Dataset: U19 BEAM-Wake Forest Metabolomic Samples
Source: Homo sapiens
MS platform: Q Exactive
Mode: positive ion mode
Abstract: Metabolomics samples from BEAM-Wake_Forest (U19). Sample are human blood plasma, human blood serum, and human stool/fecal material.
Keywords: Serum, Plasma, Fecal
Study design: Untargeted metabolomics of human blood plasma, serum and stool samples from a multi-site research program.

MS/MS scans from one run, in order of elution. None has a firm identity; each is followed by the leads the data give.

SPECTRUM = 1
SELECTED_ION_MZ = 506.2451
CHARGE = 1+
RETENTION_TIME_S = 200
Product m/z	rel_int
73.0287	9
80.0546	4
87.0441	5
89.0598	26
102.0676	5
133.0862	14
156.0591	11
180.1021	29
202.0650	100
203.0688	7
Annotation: Small ions: 133.0862 C6H13O3+, 89.0598 C4H9O2+, 73.0287 C3H5O2+. Possible markers: 89.0598 (polyethylene glycol unit).

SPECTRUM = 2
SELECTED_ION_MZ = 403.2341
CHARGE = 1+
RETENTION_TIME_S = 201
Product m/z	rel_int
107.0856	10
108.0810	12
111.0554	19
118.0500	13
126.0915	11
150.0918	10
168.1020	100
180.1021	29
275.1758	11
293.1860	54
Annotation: Ion formula probably C21H31N4O4+. Estimated probability 0.58.
Peaks: 107.0856: C8H11+; 108.0810: C7H10N+; 111.0554: C5H7N2O+; 118.0500: C4H8NO3+; 126.0915: C7H12NO+; 150.0918: C9H12NO+; 168.1020: C9H14NO2+; 180.1021: C10H14NO2+; 275.1758: C16H23N2O2+; 293.1860: C16H25N2O3+

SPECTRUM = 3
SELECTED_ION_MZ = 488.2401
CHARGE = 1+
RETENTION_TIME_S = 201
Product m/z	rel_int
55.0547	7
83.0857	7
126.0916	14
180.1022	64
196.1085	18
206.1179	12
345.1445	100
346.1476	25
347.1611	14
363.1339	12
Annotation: Ion formula probably C25H34N3O7+. Estimated probability 0.68.
Peaks: 55.0547: C4H7+; 83.0857: C6H11+; 126.0916: C7H12NO+; 180.1022: C10H14NO2+; 196.1085: C9H14N3O2+; 206.1179: C12H16NO2+; 345.1445: C18H21N2O5+; 347.1611: C18H23N2O5+

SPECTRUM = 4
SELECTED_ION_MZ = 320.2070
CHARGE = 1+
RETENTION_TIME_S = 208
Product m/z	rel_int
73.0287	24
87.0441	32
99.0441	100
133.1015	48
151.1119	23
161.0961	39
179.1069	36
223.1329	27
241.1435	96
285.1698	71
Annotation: Ion formula probably C15H30NO6+. Estimated probability 0.83.
Peaks: 73.0287: C3H5O2+; 87.0441: C4H7O2+; 99.0441: C5H7O2+; 133.1015: C10H13+; 151.1119: C10H15O+; 161.0961: C11H13O+; 223.1329: C13H19O3+; 241.1435: C13H21O4+; 285.1698: C15H25O5+

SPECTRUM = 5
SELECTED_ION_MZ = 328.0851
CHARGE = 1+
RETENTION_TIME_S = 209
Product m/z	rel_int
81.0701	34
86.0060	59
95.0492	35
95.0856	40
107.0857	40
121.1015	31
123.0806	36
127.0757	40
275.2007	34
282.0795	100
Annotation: Ion C14H18NO6S+, likely [M+H]+ of C14H17NO6S; structure open. Estimated probability 0.82.
Peaks: 81.0701: C6H9+; 86.0060: C3H4NS+; 95.0492: C6H7O+; 95.0856: C7H11+; 107.0857: C8H11+; 121.1015: C9H13+; 123.0806: C8H11O+; 127.0757: C7H11O2+; 282.0795: C13H16NO4S+

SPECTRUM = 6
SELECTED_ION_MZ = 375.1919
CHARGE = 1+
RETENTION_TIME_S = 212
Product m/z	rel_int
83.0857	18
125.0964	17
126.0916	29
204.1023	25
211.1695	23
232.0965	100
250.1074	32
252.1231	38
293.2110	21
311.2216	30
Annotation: Small ions: 126.0916 C7H12NO+, 125.0964 C8H13O+, 83.0857 C6H11+. Tentative formulas, best first: C20H27N2O5+ 0.44.

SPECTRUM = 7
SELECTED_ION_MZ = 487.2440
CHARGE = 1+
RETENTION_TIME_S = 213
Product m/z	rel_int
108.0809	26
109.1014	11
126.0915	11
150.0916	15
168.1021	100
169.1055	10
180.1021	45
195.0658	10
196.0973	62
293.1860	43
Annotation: Tentative formulas, best first: C26H35N2O7+ 0.68. Under C26H35N2O7+: fragment formulas: 293.1860 C16H25N2O3+, 196.0973 C10H14NO3+, 195.0658 C10H11O4+, 180.1021 C10H14NO2+, 168.1021 C9H14NO2+, 150.0916 C9H12NO+, 126.0915 C7H12NO+, 109.1014 C8H13+, 108.0809 C7H10N+.

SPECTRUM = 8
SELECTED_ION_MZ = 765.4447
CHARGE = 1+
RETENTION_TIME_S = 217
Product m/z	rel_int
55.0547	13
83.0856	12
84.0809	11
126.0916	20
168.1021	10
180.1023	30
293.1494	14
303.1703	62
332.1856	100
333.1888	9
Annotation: Small ions: 126.0916 C7H12NO+, 84.0809 C5H10N+, 83.0856 C6H11+, 55.0547 C4H7+.

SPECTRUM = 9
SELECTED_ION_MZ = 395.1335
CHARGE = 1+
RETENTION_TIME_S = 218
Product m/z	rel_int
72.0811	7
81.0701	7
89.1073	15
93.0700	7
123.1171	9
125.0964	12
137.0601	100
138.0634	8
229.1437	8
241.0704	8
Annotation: Ion formula probably C19H23O9+. Estimated probability 0.57.
Peaks: 81.0701: C6H9+; 93.0700: C7H9+; 123.1171: C9H15+; 125.0964: C8H13O+; 137.0601: C8H9O2+; 241.0704: C11H13O6+

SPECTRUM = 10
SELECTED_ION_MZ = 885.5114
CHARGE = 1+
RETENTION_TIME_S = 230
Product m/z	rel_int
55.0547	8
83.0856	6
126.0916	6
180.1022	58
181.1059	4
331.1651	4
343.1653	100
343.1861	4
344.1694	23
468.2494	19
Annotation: Small ions: 126.0916 C7H12NO+, 83.0856 C6H11+, 55.0547 C4H7+.

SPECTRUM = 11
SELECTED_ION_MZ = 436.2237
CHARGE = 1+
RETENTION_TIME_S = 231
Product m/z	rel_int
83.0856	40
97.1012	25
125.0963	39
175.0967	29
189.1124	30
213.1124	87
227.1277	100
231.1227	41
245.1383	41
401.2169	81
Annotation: Small ions: 125.0963 C8H13O+, 97.1012 C7H13+, 83.0856 C6H11+. Tentative formulas, best first: C18H40KNO6P+ 0.10.

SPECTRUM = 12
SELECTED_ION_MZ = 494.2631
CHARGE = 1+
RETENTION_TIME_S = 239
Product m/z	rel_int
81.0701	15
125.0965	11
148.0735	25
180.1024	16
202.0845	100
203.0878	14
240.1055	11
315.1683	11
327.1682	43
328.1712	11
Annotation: Small ions: 125.0965 C8H13O+, 81.0701 C6H9+.

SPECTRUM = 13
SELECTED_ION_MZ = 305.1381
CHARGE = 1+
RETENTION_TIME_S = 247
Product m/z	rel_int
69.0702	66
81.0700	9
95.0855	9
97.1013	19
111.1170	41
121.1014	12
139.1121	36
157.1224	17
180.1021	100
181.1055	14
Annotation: Composition C17H21O5+; not identified further. Another ion of the same compound would help confirm this. Estimated probability 0.95.
Peaks: 69.0702: C5H9+; 81.0700: C6H9+; 95.0855: C7H11+; 97.1013: C7H13+; 111.1170: C8H15+; 121.1014: C9H13+; 139.1121: C9H15O+; 157.1224: C9H17O2+

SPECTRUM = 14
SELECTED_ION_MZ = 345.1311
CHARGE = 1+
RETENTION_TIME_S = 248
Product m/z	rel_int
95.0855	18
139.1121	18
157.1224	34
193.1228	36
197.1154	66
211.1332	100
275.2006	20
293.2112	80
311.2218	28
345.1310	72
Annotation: Ion formula probably C17H22NaO6+. Estimated probability 0.59.
Peaks: 95.0855: C7H11+; 139.1121: C9H15O+; 157.1224: C9H17O2+; 193.1228: C12H17O2+; 197.1154: C9H18NaO3+; 211.1332: C12H19O3+; 345.1310: C17H22NaO6+ precursor

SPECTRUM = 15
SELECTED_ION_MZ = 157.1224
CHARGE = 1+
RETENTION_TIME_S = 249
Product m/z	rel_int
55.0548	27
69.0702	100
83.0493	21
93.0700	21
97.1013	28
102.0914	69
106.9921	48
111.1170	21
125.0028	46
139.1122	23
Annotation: Precursor loses H2O to 139.1122, CH2O2 to 111.1170, C2H4O2 to 97.1013. Small ions: 139.1122 C9H15O+, 111.1170 C8H15+, 102.0914 C5H12NO+, 97.1013 C7H13+, 83.0493 C5H7O+, 69.0702 C5H9+, 55.0548 C4H7+.
